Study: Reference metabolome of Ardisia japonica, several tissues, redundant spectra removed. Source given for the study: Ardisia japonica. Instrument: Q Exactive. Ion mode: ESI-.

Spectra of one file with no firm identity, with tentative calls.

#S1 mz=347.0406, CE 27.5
(303.051,100%) C15H11O7- (loss of CO2),(242.022,22%),(257.045,16%) C14H9O5- (loss of C2H2O4),(214.027,16%),(285.040,15%) C15H9O6- (loss of CH2O3),(139.040,14%),(137.024,13%) C7H5O3-,(165.019,12%) C8H5O4-,(124.017,11%) C6H4O3-•,(122.061,11%),(285.124,11%),(59.014,10%) C2H3O2-,(347.040,10%) precursor,(110.061,10%),(159.045,9%) C10H7O2-,(198.033,8%),(71.014,8%) C3H3O2-,(144.046,8%),(65.003,8%) C4HO-,(163.003,7%),(162.056,7%),(304.053,7%),(109.030,7%) C6H5O2-,(216.043,7%),(136.017,6%),(215.036,6%),(267.114,6%),(259.061,6%) C14H11O5- (loss of C2O4)
Annotation: Likely formula C16H12O9 ([M-H]-, ion C16H11O9-).

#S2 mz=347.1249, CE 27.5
(285.124,100%) C16H17N2O3- (loss of CH2O3),(122.061,97%) C7H8NO-,(110.061,93%) C6H8NO-,(144.045,73%) C9H6NO-,(267.114,58%) C16H15N2O2- (loss of CH4O4),(162.056,56%) C9H8NO2-,(303.135,21%) C16H19N2O4- (loss of CO2),(116.051,19%) C8H6N-,(255.114,19%) C15H15N2O2- (loss of C2H4O4),(303.051,18%),(273.125,14%) C15H17N2O3- (loss of C2H2O3),(59.014,10%) C2H3O2-,(286.128,9%),(95.050,9%) C6H7O-,(163.064,9%),(118.066,7%) C8H8N-,(71.014,6%) C3H3O2-,(347.127,6%) precursor,(89.024,5%) C3H5O3-,(188.035,5%) C10H6NO3-,(268.116,5%),(137.025,4%) C7H5O3-,(128.035,4%) C5H6NO3-,(242.023,4%),(107.038,4%),(257.045,4%),(214.027,4%),(285.039,3%)
Annotation: Ion formula probably C17H19N2O6-.

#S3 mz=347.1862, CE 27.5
(347.185,100%) precursor,(305.212,23%),(304.204,16%),(137.024,7%) C7H5O3-,(150.032,7%) C8H6O3-•,(122.037,5%) C7H6O2-•,(291.197,5%) C18H27O3- (loss of C2O2),(263.201,5%) C17H27O2- (loss of C3O3),(319.191,5%) C19H27O4- (loss of CO),(206.022,4%) C10H6O5-•,(124.017,4%) C6H4O3-•,(149.025,4%) C8H5O3-,(138.032,3%) C7H6O3-•,(247.206,3%) C17H27O- (loss of C3O4),(178.027,3%) C9H6O4-•,(275.201,2%) C18H27O2- (loss of C2O3),(109.029,2%) C6H5O2-,(151.039,2%) C8H7O3-,(177.019,2%) C9H5O4-,(303.197,2%) C19H27O3- (loss of CO2),(306.214,1%),(106.042,1%),(121.029,1%) C7H5O2-,(134.038,1%),(207.102,1%),(275.167,1%),(95.014,1%),(110.038,1%)
Annotation: Ion formula C20H27O5-; adduct and structure open.

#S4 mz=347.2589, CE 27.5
(137.061,100%) C8H9O2-,(122.037,88%) C7H6O2-•,(347.259,29%) precursor,(138.064,4%),(123.040,3%)
Annotation: Likely formula C22H36O3 ([M-H]-, ion C22H35O3-).

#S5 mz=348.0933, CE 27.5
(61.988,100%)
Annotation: Ion formula probably C13H18NO10-.

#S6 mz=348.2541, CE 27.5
(305.248,100%) C20H33O2- (loss of HNCO),(306.220,71%) C19H30O3-•,(307.226,64%),(331.215,30%),(146.025,28%),(137.024,28%) C7H5O3-,(277.253,22%) C19H33O- (loss of C2HNO2),(314.211,17%),(124.016,17%) C6H4O3-•,(123.045,16%) C7H7O2-,(305.213,15%) C19H29O3- (loss of C2H5N),(59.014,15%) C2H3O2-,(178.050,14%) C9H8NO3-,(266.146,13%),(109.029,12%) C6H5O2-,(307.193,11%),(151.038,10%),(136.040,10%) C7H6NO2-,(292.201,10%),(61.988,10%),(122.037,9%),(118.030,9%) C7H4NO-,(160.040,9%) C9H6NO2-,(132.045,8%) C8H6NO-,(264.207,8%),(320.193,8%),(81.034,8%) C5H5O-,(197.228,7%) C14H29-
Annotation: Ion formula probably C21H34NO3-.

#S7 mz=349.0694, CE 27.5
(59.014,100%) C2H3O2-,(187.134,29%),(71.014,29%) C3H3O2-,(101.024,27%) C4H5O3-,(89.024,22%) C3H5O3-,(113.025,22%) C5H5O3-,(151.040,16%) C8H7O3-,(125.025,15%) C6H5O3-,(85.030,14%) C4H5O2-,(73.029,13%) C3H5O2-,(191.035,13%) C10H7O4-,(75.009,12%) C2H3O3-,(137.024,10%) C7H5O3-,(161.046,9%) C6H9O5-,(291.997,9%),(139.040,9%) C7H7O3-,(183.006,8%) C5H8ClO5-,(168.032,8%),(239.212,8%),(57.020,8%),(57.035,7%) C3H5O-,(119.035,7%) C4H7O4-,(82.999,7%) H3O5-
Annotation: Ion formula probably C14H18ClO8-.
Chance of each structure: Mandelic acid O-Glucopyranoside, O=C(O)C(OC1OC(CO)C(O)C(O)C1O)c1ccccc1 as [M+Cl]-, p=0.17; O=C1C=CC(O)(CCOC2OC(CO)C(O)C(O)C2O)C=C1Cl as [M-H]-, p=0.11; Phyllanthurinolactone, O=C1C=C2C=CC(OC3OC(CO)C(O)C(O)C3O)CC2O1 as [M+Cl]-, p=0.08; something else, p=0.64

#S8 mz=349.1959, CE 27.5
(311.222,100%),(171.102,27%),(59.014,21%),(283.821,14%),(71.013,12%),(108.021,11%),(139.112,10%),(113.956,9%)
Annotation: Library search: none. No confident formula. By mass alone: 171.102 C9H15O3-, 139.112 C9H15O-, 71.013 C3H3O2-, 59.014 C2H3O2-.

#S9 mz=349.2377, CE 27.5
(305.213,100%) C19H29O3- (loss of C2H4O),(289.217,96%) C19H29O2- (loss of C2H4O2),(303.229,60%),(332.220,35%),(59.014,31%) C2H3O2-,(136.053,19%) C8H8O2-•,(305.248,18%),(146.024,15%),(122.038,13%) C7H6O2-•,(147.028,13%),(306.216,13%),(290.220,12%),(123.046,11%) C7H7O2-,(138.032,11%) C7H6O3-•,(315.216,11%),(293.176,11%) C17H25O4- (loss of C4H8),(150.065,10%),(247.207,9%) C17H27O-,(137.025,9%) C7H5O3-,(151.040,9%) C8H7O3-,(302.224,9%),(261.224,8%),(124.048,7%),(139.040,6%) C7H7O3-,(249.222,6%) C17H29O-,(265.145,6%) C15H21O4- (loss of C6H12),(96.022,6%),(277.218,6%) C18H29O2- (loss of C3H4O2)
Annotation: Ion formula probably C21H33O4-.

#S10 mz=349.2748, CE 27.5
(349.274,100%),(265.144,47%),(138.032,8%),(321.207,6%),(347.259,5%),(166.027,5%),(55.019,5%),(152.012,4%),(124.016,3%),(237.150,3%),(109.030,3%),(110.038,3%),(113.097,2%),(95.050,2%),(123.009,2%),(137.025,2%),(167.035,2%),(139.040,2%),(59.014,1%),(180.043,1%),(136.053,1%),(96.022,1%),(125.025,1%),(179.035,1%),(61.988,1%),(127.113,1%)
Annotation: Ion formula probably C22H37O3-.

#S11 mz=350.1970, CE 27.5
(350.198,100%) precursor,(250.181,29%) C15H24NO2-,(264.197,13%) C16H26NO2- (loss of C3H2O3),(123.009,8%),(150.020,6%) C7H4NO3-,(141.020,6%) C6H5O4-,(61.988,5%),(109.017,5%) C5H3NO2-•,(265.147,5%) C18H19NO-•,(306.208,5%) C18H28NO3- (loss of CO2),(195.176,4%) C13H23O-,(280.192,4%) C16H26NO3- (loss of C3H2O2),(204.176,4%) C14H22N-,(192.959,3%),(292.191,3%),(142.022,3%),(70.088,3%),(96.960,3%),(164.035,3%) C8H6NO3-,(253.145,3%) C14H21O4- (loss of C5H7NO),(281.175,3%) C16H25O4- (loss of C3H3NO),(251.184,2%),(220.207,2%) C15H26N-,(307.192,2%) C18H27O4- (loss of HNCO),(139.004,2%),(278.175,2%),(186.957,2%),(322.207,2%)
Annotation: Ion formula probably C19H28NO5-.

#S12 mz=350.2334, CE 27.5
(306.207,100%) C18H28NO3- (loss of C2H4O),(279.196,29%) C17H27O3- (loss of C3H5NO),(265.144,18%) C15H21O4- (loss of C5H11N),(350.234,12%) precursor,(124.017,12%) C6H4O3-•,(307.212,8%),(141.019,7%) C6H5O4-,(138.032,7%),(164.035,5%) C8H6NO3-,(293.174,4%),(292.192,4%),(219.175,3%),(278.188,3%),(319.154,3%),(134.038,3%)
Annotation: Ion formula probably C20H32NO4-.

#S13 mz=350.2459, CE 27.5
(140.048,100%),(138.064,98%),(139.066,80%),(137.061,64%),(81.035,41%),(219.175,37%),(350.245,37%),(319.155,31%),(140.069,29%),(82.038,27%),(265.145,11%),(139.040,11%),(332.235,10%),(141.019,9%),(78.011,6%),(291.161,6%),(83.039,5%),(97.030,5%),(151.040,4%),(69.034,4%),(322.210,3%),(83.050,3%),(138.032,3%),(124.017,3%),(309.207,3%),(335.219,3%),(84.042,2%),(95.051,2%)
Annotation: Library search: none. No confident formula. Mass differences fit H2O to 332.235. By mass alone: 141.019 C6H5O4-, 139.040 C7H7O3-, 97.030 C5H5O2-, 81.035 C5H5O-.

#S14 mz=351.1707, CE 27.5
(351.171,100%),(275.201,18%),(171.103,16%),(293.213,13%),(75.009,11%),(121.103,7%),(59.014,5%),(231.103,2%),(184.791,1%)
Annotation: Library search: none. No confident formula. By mass alone: 171.103 C9H15O3-, 121.103 C9H13-, 75.009 C2H3O3-, 59.014 C2H3O2-.

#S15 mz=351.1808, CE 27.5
(219.175,100%) C15H23O-,(319.155,85%) C18H23O5- (loss of CH4O),(141.019,28%) C6H5O4-,(140.048,20%) C7H8O3-•,(291.160,20%) C17H23O4- (loss of C2H4O2),(78.011,18%),(138.064,11%),(141.051,10%),(139.066,9%),(320.158,8%),(220.178,8%),(140.069,7%),(137.061,7%) C8H9O2-,(309.204,6%),(139.004,5%),(293.177,5%) C17H25O4- (loss of C2H2O2),(323.222,5%),(333.239,5%),(81.034,4%) C5H5O-,(59.014,3%),(351.183,3%) precursor,(82.038,3%),(111.009,3%),(139.040,3%),(141.073,3%),(69.034,2%),(269.212,2%),(307.191,2%)
Annotation: Ion formula probably C19H27O6-.
